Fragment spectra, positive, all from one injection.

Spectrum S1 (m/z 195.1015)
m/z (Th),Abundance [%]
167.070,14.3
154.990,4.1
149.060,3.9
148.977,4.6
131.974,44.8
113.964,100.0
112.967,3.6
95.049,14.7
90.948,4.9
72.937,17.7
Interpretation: Tentative composition C11H15O3+. Some main peaks are unassigned, so the spectrum may be mixed. Observed at 147 s.

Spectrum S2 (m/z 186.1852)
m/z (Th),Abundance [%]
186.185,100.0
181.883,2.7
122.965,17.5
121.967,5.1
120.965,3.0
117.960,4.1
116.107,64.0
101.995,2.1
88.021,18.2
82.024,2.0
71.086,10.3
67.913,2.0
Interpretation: C11H24NO+; most likely C11H23NO as [M+H]+. No structure assigned. A better scan would help confirm this. Observed at 148 s.
Fragment ions: 186.185 C11H24NO+ precursor; 116.107 C6H14NO+ loss of C5H10; 71.086 C5H11+ loss of C6H13NO

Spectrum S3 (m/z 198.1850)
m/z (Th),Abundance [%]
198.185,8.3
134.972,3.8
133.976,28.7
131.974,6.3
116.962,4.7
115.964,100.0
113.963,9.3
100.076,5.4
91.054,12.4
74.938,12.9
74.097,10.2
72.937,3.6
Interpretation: Tentative composition C12H24NO+. A better scan would help confirm this. Some main peaks are unassigned, so the spectrum may be mixed. Observed at 148 s.

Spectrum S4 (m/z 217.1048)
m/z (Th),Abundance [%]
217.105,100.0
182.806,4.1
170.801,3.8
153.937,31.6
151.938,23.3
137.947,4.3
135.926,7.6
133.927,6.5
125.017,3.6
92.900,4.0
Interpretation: Reads as inorganic or metal-containing ion. Observed at 149 s.

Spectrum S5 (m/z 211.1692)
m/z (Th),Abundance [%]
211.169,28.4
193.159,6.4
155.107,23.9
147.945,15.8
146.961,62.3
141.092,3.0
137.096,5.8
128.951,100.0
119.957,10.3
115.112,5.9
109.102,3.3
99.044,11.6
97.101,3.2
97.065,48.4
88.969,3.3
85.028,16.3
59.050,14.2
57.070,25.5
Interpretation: C13H23O2+; most likely C13H22O2 as [M+H]+. No structure assigned. Some main peaks are unassigned, so the spectrum may be mixed. Observed at 149 s.

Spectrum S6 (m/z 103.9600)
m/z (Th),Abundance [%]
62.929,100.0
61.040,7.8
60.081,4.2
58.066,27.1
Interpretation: Reads as inorganic or metal-containing ion. Observed at 151 s.

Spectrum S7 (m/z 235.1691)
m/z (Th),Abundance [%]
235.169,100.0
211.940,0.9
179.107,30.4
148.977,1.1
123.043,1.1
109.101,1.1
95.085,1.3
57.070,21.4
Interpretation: Tentatively 3,5-Ditert-butyl-4-hydroxybenzaldehyde, CC(C)(C)c1cc(C=O)cc(C(C)(C)C)c1O or a related isomer (C15H22O2, [M+H]+). Observed at 152 s.
Chance of each structure for C15H22O2 [M+H]+: 3,5-Ditert-butyl-4-hydroxybenzaldehyde, CC(C)(C)c1cc(C=O)cc(C(C)(C)C)c1O (43%); 3,5-Di-tert-butylsalicylaldehyde, CC(C)(C)c1cc(C=O)c(O)c(C(C)(C)C)c1 (6%); something else (51%)
Fragment ions: 235.169 C15H23O2+ precursor; 179.107 C11H15O2+ loss of C4H8; 95.085 C7H11+ loss of C8H12O2; 57.070 C4H9+ loss of C11H14O2

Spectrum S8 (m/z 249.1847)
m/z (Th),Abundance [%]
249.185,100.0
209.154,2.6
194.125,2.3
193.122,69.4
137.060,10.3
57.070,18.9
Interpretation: [M+H]+ of C16H24O2; probably 3',5'-Bis(tert-butyl)-4'-hydroxyacetophenone, CC(=O)c1cc(C(C)(C)C)c(O)c(C(C)(C)C)c1 or a near isomer. Observed at 153 s.
Chance of each structure for C16H24O2 [M+H]+: 3',5'-Bis(tert-butyl)-4'-hydroxyacetophenone, CC(=O)c1cc(C(C)(C)C)c(O)c(C(C)(C)C)c1 (43%); 1-(3,5-ditert-butyl-2-hydroxyphenyl)ethanone, CC(=O)c1cc(C(C)(C)C)cc(C(C)(C)C)c1O (3%); 7-tert-butyl-2,2,8-trimethyl-3,4-dihydrochromen-6-ol, Cc1c2c(cc(O)c1C(C)(C)C)CCC(C)(C)O2 (3%); something else (51%)
Fragment ions: 249.185 C16H25O2+ precursor; 193.122 C12H17O2+ loss of C4H8; 137.060 C8H9O2+ loss of C8H16; 57.070 C4H9+ loss of C12H16O2

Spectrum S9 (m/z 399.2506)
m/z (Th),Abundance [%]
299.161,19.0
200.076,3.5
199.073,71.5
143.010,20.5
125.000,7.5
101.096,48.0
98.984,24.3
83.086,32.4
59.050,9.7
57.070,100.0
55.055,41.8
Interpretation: Likely Tri(butoxyethyl)phosphate, CCCCOCCOP(=O)(OCCOCCCC)OCCOCCCC (C18H39O7P, [M+H]+). Observed at 153 s.
Chance of each structure for C18H39O7P [M+H]+: Tri(butoxyethyl)phosphate, CCCCOCCOP(=O)(OCCOCCCC)OCCOCCCC (78%); something else (22%)
Fragment ions: 299.161 C12H28O6P+ (piece *OP(=O)(OCCOCCCC)OCCOCCCC); 199.073 C6H16O5P+; 143.010 C2H8O5P+; 125.000 C2H6O4P+; 101.096 C6H13O+ (piece *CCOCCCC); 98.984 H4O4P+; 83.086 C6H11+; 59.050 C3H7O+; 57.070 C4H9+ (piece *CCCC); 55.055 C4H7+

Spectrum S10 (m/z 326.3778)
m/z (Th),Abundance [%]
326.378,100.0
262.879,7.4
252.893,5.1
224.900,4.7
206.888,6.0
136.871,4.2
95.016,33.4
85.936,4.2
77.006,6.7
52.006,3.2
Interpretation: Tentative composition C22H48N+. Observed at 154 s.

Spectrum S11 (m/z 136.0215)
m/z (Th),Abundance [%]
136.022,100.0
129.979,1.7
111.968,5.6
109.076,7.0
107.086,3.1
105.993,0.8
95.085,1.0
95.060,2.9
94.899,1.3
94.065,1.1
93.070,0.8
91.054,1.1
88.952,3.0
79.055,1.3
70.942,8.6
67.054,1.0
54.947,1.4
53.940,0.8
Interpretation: Unknown. Observed at 157 s.

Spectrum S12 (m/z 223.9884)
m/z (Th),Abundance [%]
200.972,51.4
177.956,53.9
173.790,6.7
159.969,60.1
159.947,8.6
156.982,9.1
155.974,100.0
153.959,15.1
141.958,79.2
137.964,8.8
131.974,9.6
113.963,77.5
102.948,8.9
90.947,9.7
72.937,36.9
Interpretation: Reads as inorganic or metal-containing ion. Observed at 158 s.

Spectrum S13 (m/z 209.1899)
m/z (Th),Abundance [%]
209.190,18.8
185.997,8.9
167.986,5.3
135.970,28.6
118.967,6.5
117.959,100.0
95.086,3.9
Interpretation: Reads as inorganic or metal-containing ion. Observed at 159 s.

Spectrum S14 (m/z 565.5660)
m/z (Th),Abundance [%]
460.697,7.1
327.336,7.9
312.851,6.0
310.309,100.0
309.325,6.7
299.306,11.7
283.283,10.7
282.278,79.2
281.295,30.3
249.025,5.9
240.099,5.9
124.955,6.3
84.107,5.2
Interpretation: Tentatively N-[2-(hexadecanoylamino)ethyl]octadecanamide, CCCCCCCCCCCCCCCCCC(=O)NCCNC(=O)CCCCCCCCCCCCCCC or a related isomer (C36H72N2O2, [M+H]+). Observed at 159 s.
Chance of each structure for C36H72N2O2 [M+H]+: N-[2-(hexadecanoylamino)ethyl]octadecanamide, CCCCCCCCCCCCCCCCCC(=O)NCCNC(=O)CCCCCCCCCCCCCCC (48%); something else (52%)
Fragment ions: 327.336 C20H43N2O+; 310.309 C20H40NO+; 309.325 C20H41N2+; 299.306 C18H39N2O+; 282.278 C18H36NO+; 281.295 C18H37N2+

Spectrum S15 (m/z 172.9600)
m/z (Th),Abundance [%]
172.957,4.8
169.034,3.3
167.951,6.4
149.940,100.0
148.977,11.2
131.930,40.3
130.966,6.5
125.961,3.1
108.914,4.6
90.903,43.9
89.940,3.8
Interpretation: Reads as inorganic or metal-containing ion. Observed at 160 s.

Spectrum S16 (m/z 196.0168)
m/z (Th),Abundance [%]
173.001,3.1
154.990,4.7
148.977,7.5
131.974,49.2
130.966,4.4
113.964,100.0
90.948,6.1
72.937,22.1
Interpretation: Reads as inorganic or metal-containing ion. Observed at 160 s.

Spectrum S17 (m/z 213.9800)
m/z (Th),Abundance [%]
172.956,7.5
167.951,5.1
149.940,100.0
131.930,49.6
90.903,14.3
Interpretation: Reads as inorganic or metal-containing ion. Observed at 160 s.

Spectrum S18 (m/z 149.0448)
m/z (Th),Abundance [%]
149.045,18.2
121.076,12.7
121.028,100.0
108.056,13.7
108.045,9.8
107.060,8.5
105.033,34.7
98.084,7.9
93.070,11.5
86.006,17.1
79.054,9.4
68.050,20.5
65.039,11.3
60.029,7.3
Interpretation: No confident match or formula. Observed at 161 s.

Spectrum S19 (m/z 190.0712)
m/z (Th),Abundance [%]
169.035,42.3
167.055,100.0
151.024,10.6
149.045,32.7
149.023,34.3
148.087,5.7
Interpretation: Reads as siloxane background ion. Observed at 161 s.

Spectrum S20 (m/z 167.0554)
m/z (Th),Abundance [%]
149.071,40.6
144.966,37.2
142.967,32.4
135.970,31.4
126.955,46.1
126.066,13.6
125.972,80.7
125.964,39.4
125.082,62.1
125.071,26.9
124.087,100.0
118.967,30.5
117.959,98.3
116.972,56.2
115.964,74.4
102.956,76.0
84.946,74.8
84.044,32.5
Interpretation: Unknown. Observed at 162 s.

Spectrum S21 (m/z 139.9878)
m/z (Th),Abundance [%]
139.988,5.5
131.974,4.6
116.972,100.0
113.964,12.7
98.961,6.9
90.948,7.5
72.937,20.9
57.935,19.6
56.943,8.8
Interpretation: Reads as inorganic or metal-containing ion. Observed at 162 s.

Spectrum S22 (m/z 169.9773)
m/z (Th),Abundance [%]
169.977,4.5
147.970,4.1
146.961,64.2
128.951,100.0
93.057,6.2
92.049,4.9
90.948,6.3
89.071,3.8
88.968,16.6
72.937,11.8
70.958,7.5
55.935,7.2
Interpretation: Reads as inorganic or metal-containing ion. Observed at 162 s.

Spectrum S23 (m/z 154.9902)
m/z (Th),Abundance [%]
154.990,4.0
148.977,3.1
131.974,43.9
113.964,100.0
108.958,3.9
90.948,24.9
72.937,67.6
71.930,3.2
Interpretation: Reads as inorganic or metal-containing ion. Observed at 164 s.

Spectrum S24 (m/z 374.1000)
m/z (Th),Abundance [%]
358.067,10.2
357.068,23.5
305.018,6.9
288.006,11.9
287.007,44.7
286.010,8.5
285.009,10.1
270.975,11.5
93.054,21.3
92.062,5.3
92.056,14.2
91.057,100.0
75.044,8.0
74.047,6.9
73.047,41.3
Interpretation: Not annotated. Observed at 166 s.

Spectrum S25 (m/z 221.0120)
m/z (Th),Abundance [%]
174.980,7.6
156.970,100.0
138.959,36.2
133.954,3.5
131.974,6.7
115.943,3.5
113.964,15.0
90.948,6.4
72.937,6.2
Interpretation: Reads as inorganic or metal-containing ion. Observed at 166 s.

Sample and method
Mass spectrometer: Q Exactive
Run type: blank
Method: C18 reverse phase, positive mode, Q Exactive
Dataset: ONR Primary - Stool
Accession: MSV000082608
